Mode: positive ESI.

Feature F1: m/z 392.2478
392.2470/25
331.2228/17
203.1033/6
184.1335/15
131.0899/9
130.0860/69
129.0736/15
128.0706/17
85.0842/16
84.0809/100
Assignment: Fragments with one fitting formula: 130.0860 C6H12NO2+, 128.0706 C6H10NO2+, 84.0809 C5H10N+. Commonly read as 84.0809 (lysine or pipecolate immonium), though other structures fit. Retention time: 1.9 min.

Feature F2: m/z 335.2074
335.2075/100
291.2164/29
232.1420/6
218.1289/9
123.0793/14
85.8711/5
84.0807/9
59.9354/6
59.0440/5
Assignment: Best ion formula, uncertain: C17H27N4O3+. This scan alone may not settle the call. Retention time: 1.9 min.

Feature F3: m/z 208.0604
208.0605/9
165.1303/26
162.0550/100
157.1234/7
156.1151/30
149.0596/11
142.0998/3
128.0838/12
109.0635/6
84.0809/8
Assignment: Likely formula C10H9NO4 ([M+H]+, ion C10H10NO4+). Confidence 0.71. Retention time: 1.9 min.
Fragment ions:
- 149.0596 C9H9O2+ (CHNO2 lost)
- 162.0550 C9H8NO2+ (CH2O2 lost)
- 208.0605 precursor
Chance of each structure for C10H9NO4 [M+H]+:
- 2-(6-hydroxy-2-oxo-1,3-dihydroindol-3-yl)acetic acid, O=C(O)CC1C(=O)Nc2cc(O)ccc21 0.05
- 2-(5,6-dihydroxy-1H-indol-3-yl)acetic acid, O=C(O)Cc1c[nH]c2cc(O)c(O)cc12 0.04
- JS-1, O=C(O)C1Cc2cc(O)c(O)cc2C=N1 0.03
- something else 0.88

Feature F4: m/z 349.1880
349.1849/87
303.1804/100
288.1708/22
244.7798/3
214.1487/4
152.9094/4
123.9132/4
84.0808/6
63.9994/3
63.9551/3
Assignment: Fragments with one fitting formula: 84.0808 C5H10N+. Formula candidates: C20H24F3N2+, score 0.17. Retention time: 2.0 min.

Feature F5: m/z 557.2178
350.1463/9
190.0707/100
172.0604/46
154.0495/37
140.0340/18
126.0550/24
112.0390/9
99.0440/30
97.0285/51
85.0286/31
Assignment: Fragments with one fitting formula: 172.0604 C7H10NO4+, 154.0495 C7H8NO3+, 140.0340 C6H6NO3+, 126.0550 C6H8NO2+, 112.0390 C5H6NO2+, 99.0440 C5H7O2+, 97.0285 C5H5O2+, 85.0286 C4H5O2+. Retention time: 2.2 min.

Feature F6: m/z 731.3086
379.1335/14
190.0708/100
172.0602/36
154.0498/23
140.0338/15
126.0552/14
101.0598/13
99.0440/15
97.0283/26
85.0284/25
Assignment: Fragments with one fitting formula: 154.0498 C7H8NO3+, 140.0338 C6H6NO3+, 126.0552 C6H8NO2+, 101.0598 C5H9O2+, 99.0440 C5H7O2+, 97.0283 C5H5O2+, 85.0284 C4H5O2+. Retention time: 2.2 min.

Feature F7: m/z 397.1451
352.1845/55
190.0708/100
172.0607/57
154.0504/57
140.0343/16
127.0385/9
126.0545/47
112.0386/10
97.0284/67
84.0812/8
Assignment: Best ion formula, uncertain: C14H25N2O11+. Confidence 0.73. Retention time: 2.2 min.
Fragment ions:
- 84.0812 C5H10N+
- 97.0284 C5H5O2+
- 112.0386 C5H6NO2+
- 126.0545 C6H8NO2+
- 127.0385 C6H7O3+
- 140.0343 C6H6NO3+
- 154.0504 C7H8NO3+
- 172.0607 C7H10NO4+
- 190.0708 C7H12NO5+

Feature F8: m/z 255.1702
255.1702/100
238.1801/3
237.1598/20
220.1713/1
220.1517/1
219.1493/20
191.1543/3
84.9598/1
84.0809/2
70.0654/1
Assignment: Likely formula C13H22N2O3 ([M+H]+, ion C13H23N2O3+). Confidence 0.71. Retention time: 2.2 min.
Fragment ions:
- 84.0809 C5H10N+
- 191.1543 C12H19N2+ (CH2O2 + H2O lost)
- 219.1493 C13H19N2O+ (2 H2O lost)
- 237.1598 C13H21N2O2+ (H2O lost)
- 255.1702 precursor
Chance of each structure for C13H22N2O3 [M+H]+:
- O=C(O)CCCCCCCCC(O)c1cnc[nH]1 (in silico) 0.11
- something else 0.89

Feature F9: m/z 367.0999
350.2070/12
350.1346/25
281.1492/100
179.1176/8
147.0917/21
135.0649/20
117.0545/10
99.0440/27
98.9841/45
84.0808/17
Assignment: Fragments with one fitting formula: 147.0917 C9H11N2+, 117.0545 C5H9O3+, 99.0440 C5H7O2+, 84.0808 C5H10N+. Commonly read as 84.0808 (lysine or pipecolate immonium), though other structures fit. Retention time: 2.2 min.

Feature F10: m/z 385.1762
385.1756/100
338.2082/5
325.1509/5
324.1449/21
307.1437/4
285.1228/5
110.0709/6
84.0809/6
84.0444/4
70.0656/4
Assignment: Best ion formula, uncertain: C21H25N2O5+. This scan alone may not settle the call. Retention time: 2.2 min.

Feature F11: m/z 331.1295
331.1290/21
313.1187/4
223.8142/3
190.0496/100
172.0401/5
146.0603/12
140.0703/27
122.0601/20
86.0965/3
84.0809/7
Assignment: Fragments with one fitting formula: 140.0703 C7H10NO2+, 122.0601 C7H8NO+, 84.0809 C5H10N+. Formula candidates: C17H19N2O5+, score 0.33. Retention time: 2.2 min.

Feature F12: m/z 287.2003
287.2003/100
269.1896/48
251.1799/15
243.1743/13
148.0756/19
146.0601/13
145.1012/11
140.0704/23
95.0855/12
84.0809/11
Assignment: Losses from the precursor: H2O to 269.1896, 2 H2O to 251.1799. Fragments with one fitting formula: 145.1012 C11H13+, 95.0855 C7H11+, 84.0809 C5H10N+. Commonly read as 84.0809 (lysine or pipecolate immonium), though other structures fit. Retention time: 2.3 min.

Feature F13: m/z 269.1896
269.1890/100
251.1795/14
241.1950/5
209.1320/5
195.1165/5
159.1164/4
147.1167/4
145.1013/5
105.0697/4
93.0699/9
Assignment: Losses from the precursor: H2O to 251.1795, CO to 241.1950. Fragments with one fitting formula: 159.1164 C12H15+, 147.1167 C11H15+, 145.1013 C11H13+, 105.0697 C8H9+, 93.0699 C7H9+. Retention time: 2.3 min.

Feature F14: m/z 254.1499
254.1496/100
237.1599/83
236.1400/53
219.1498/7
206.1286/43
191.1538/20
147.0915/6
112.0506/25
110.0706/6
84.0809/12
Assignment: Best ion formula, uncertain: C12H20N3O3+. This scan alone may not settle the call. Confidence 0.75. Retention time: 2.3 min.
Fragment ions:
- 84.0809 C5H10N+
- 110.0706 C5H8N3+
- 112.0506 C4H6N3O+
- 147.0915 C9H11N2+
- 206.1286 C11H16N3O+ (CH4O2 lost)
- 236.1400 C12H18N3O2+ (H2O lost)
- 254.1496 precursor

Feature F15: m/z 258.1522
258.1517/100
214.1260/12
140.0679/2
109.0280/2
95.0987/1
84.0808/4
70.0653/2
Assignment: Formula candidates: C13H24NO2S+, score 0.67. Top candidate: [M+H]+ of C13H23NO2S. If C13H24NO2S+: main product ions: 214.1260 C11H20NOS+, 109.0280 C6H5O2+, 84.0808 C5H10N+, 70.0653 C4H8N+. Retention time: 2.4 min.

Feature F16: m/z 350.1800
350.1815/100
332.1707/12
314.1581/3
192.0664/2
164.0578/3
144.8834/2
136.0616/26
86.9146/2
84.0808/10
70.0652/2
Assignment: Best ion formula, uncertain: C15H28NO8+. Another ion of the same compound would help confirm this. Retention time: 2.4 min.

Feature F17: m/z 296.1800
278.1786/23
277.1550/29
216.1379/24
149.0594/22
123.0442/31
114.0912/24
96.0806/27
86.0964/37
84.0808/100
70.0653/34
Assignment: Fragments with one fitting formula: 114.0912 C6H12NO+, 96.0806 C6H10N+, 86.0964 C5H12N+, 84.0808 C5H10N+, 70.0653 C4H8N+. Commonly read as 86.0964 (leucine or isoleucine immonium), 84.0808 (lysine or pipecolate immonium), 70.0653 (proline immonium), though other structures fit. Retention time: 2.5 min.

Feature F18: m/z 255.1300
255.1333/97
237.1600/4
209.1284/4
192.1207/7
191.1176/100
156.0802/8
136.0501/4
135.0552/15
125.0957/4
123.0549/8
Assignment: Unassigned. Retention time: 2.5 min.

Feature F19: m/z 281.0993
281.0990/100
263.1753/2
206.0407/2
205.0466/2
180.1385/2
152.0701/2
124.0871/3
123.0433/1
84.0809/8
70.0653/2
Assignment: Fragments with one fitting formula: 124.0871 C6H10N3+, 84.0809 C5H10N+, 70.0653 C4H8N+. Commonly read as 84.0809 (lysine or pipecolate immonium), 70.0653 (proline immonium), though other structures fit. Retention time: 2.5 min.

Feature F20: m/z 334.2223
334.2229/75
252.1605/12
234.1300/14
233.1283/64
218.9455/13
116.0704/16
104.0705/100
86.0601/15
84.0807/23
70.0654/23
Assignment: Best ion formula, uncertain: C16H32NO6+. Another ion of the same compound would help confirm this. Confidence 0.61. Retention time: 2.5 min.
Fragment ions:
- 70.0654 C4H8N+
- 84.0807 C5H10N+
- 86.0601 C4H8NO+
- 104.0705 C4H10NO2+
- 116.0704 C5H10NO2+
- 334.2229 precursor

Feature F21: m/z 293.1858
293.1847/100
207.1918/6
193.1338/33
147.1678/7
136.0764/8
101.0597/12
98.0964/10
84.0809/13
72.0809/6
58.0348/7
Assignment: Best ion formula, uncertain: C16H25N2O3+. Confidence 0.84. Retention time: 2.5 min.
Fragment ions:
- 72.0809 C4H10N+
- 84.0809 C5H10N+
- 98.0964 C6H12N+
- 101.0597 C5H9O2+
- 136.0764 C8H10NO+
- 193.1338 C11H17N2O+
- 293.1847 precursor

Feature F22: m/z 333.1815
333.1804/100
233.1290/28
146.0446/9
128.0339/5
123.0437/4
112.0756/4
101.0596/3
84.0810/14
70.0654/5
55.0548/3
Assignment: Likely formula C18H24N2O4 ([M+H]+, ion C18H25N2O4+). Confidence 0.72. Retention time: 2.5 min.
Fragment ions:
- 55.0548 C4H7+
- 70.0654 C4H8N+
- 84.0810 C5H10N+
- 101.0596 C5H9O2+
- 112.0756 C6H10NO+
- 123.0437 C7H7O2+
- 128.0339 C5H6NO3+
- 146.0446 C5H8NO4+
- 233.1290 C13H17N2O2+
- 333.1804 precursor

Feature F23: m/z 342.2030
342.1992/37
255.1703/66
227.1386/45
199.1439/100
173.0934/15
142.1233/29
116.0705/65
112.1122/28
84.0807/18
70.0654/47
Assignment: Likely formula C16H27N3O5 ([M+H]+, ion C16H28N3O5+). This scan alone may not settle the call. Confidence 0.86. Retention time: 2.5 min.
Fragment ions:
- 70.0654 C4H8N+
- 84.0807 C5H10N+
- 112.1122 C7H14N+
- 116.0705 C5H10NO2+
- 142.1233 C8H16NO+
- 199.1439 C10H19N2O2+
- 227.1386 C11H19N2O3+
- 255.1703 C13H23N2O3+ (C3H5NO2 lost)
- 342.1992 precursor

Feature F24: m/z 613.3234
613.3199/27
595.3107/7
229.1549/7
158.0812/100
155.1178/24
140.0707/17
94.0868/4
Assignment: Formula candidates: C38H43F2N2O3+, score 0.87; C32H45N4O8+, score 0.13. Top candidate: [M+H]+ of C38H42F2N2O3. If C38H43F2N2O3+: main product ions: 595.3107 C38H41F2N2O2+, 229.1549 C11H21N2O3+, 158.0812 C7H12NO3+, 155.1178 C8H15N2O+, 140.0707 C7H10NO2+. Retention time: 2.6 min.

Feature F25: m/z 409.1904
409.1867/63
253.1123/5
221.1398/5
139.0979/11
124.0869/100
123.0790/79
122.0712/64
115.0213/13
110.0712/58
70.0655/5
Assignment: Fragments with one fitting formula: 139.0979 C6H11N4+, 124.0869 C6H10N3+, 122.0712 C6H8N3+, 110.0712 C5H8N3+. Commonly read as 110.0712 (histidine immonium), though other structures fit. Formula candidates: C19H29N4O4S+, score 0.14. Retention time: 2.6 min.

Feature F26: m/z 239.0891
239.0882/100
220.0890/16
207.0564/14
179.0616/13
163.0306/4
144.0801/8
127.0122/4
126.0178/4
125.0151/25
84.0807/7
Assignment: Fragments with one fitting formula: 144.0801 C10H10N+, 84.0807 C5H10N+. Commonly read as 84.0807 (lysine or pipecolate immonium), though other structures fit. Retention time: 2.6 min.

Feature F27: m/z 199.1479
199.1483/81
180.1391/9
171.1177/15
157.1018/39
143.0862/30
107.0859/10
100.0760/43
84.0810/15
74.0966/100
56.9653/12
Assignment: Losses from the precursor: C2H4 to 171.1177, C3H6 to 157.1018, C4H8 to 143.0862. Fragments with one fitting formula: 107.0859 C8H11+. Retention time: 2.6 min.

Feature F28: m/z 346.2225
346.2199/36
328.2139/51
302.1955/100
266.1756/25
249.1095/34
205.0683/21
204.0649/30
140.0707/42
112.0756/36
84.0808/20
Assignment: Best ion formula, uncertain: C17H32NO6+. This scan alone may not settle the call. Confidence 0.68. Retention time: 2.6 min.
Fragment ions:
- 84.0808 C5H10N+
- 112.0756 C6H10NO+
- 140.0707 C7H10NO2+
- 266.1756 C15H24NO3+ (C2H8O3 lost)
- 302.1955 C15H28NO5+ (C2H4O lost)
- 346.2199 precursor

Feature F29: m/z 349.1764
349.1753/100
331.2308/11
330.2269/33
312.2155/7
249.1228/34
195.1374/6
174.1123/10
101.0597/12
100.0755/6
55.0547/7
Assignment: Fragments with one fitting formula: 174.1123 C8H16NO3+, 101.0597 C5H9O2+, 100.0755 C5H10NO+, 55.0547 C4H7+. Retention time: 2.7 min.

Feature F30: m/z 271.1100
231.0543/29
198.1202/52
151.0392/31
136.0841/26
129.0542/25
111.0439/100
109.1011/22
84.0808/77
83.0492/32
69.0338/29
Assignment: Fragments with one fitting formula: 129.0542 C6H9O3+, 111.0439 C6H7O2+, 109.1011 C8H13+, 84.0808 C5H10N+, 83.0492 C5H7O+, 69.0338 C4H5O+. Commonly read as 84.0808 (lysine or pipecolate immonium), though other structures fit. Retention time: 2.7 min.

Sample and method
Species: Mus musculus
Instrument: Q Exactive
Sample metadata: extract: methanol-water (1:1); method: C18 reverse phase, positive mode, Q Exactive; strain: C57BL/6N; time: surgery; material: stool; sleep: ad libitum; treatment: BBS (control); latitude and longitude as deposited: 42.06 N, 87.67 W
Data set: ONR Primary - Stool
Keywords: sleep, GNPS, ONR, Stool, Metabolomics
Accession: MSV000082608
